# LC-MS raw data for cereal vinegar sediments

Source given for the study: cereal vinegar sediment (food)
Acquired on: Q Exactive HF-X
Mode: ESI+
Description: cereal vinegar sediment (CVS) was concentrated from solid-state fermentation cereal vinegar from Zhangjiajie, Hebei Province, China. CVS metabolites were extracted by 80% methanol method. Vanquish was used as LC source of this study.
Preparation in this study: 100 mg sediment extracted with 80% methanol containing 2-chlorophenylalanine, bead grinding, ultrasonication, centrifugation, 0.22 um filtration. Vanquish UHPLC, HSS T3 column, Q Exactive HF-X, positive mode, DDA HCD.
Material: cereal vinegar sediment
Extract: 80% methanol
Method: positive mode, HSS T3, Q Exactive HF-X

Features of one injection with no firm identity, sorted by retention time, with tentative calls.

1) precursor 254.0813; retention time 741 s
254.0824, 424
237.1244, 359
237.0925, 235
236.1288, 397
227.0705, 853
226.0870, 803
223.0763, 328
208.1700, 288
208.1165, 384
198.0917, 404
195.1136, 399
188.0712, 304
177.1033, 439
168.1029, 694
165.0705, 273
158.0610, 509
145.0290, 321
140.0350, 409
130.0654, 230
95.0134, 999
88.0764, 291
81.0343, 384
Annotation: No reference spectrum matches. Candidate ion formulas, none certain: C15H12NO3+, score 0.55. If C15H12NO3+: peaks explained: 227.0705 C14H11O3+, 226.0870 C14H12NO2+, 198.0917 C13H12NO+, 188.0712 C11H10NO2+, 165.0705 C13H9+, 158.0610 C10H8NO+, 145.0290 C9H5O2+, 140.0350 C6H6NO3+, 130.0654 C9H8N+, 95.0134 C5H3O2+, 81.0343 C5H5O+. Precursor loses HCN to 227.0705, CO to 226.0870.

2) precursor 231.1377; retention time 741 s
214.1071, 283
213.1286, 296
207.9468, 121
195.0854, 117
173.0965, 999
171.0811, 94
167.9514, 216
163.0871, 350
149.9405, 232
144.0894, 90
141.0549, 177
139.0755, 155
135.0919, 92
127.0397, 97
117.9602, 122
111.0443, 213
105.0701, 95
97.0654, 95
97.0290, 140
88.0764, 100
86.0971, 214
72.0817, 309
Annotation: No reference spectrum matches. Formula: undetermined. Precursor loses H2O to 213.1286. Low-mass fragments fit 111.0443 C6H7O2+, 105.0701 C8H9+, 97.0654 C6H9O+, 97.0290 C5H5O2+, 86.0971 C5H12N+.

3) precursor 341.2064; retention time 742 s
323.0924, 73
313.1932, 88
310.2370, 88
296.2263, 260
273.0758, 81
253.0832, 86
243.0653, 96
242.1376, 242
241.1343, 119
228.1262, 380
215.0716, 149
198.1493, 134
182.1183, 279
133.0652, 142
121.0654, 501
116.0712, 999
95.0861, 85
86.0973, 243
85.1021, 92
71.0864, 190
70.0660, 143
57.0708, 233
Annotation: Ion formula probably C17H29N2O5+. This ion alone may not settle the call.
Annotated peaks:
  57.0708 C4H9+
  70.0660 C4H8N+
  71.0864 C5H11+
  85.1021 C6H13+
  86.0973 C5H12N+
  95.0861 C7H11+
  116.0712 C5H10NO2+
  121.0654 C8H9O+
  133.0652 C9H9O+
  182.1183 C10H16NO2+
  198.1493 C11H20NO2+
  228.1262 C14H16N2O+•
  241.1343 C15H17N2O+

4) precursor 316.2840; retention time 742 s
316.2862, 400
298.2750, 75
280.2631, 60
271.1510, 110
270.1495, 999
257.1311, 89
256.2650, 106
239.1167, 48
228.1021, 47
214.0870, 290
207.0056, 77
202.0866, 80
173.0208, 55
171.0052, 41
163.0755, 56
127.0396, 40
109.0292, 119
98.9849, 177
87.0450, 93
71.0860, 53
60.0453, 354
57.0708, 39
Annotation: Ion formula probably C18H38NO3+. The call may need more than this one scan. Much of the strong signal is not assigned to this ion.

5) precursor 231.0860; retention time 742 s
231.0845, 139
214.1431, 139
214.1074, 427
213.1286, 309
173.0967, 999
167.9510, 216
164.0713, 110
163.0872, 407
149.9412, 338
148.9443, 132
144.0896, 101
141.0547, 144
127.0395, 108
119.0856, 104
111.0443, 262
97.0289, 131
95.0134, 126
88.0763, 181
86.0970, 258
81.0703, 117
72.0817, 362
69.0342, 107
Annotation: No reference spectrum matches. Formula: undetermined. Precursor loses C6H10O5 to 69.0342. Low-mass fragments fit 141.0547 C7H9O3+, 127.0395 C6H7O3+, 111.0443 C6H7O2+, 97.0289 C5H5O2+, 95.0134 C5H3O2+, 88.0763 C4H10NO+, 81.0703 C6H9+, 69.0342 C4H5O+.

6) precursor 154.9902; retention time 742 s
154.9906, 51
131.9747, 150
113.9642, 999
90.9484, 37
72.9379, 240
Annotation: Reads as inorganic or metal-containing ion.

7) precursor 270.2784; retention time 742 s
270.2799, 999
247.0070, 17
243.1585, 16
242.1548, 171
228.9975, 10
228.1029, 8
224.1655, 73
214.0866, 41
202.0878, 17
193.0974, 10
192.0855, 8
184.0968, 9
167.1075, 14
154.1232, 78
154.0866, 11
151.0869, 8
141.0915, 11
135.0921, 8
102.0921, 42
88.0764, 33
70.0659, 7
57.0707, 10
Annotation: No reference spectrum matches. Formula: undetermined. Low-mass fragments fit 102.0921 C5H12NO+, 88.0764 C4H10NO+, 57.0707 C4H9+.

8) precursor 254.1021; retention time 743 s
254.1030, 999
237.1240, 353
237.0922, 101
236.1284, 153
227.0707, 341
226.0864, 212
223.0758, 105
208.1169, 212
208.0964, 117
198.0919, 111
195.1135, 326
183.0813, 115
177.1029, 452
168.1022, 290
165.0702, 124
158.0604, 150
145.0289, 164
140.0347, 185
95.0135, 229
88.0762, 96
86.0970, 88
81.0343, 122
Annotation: Ion formula probably C12H16NO5+. This ion alone may not settle the call.
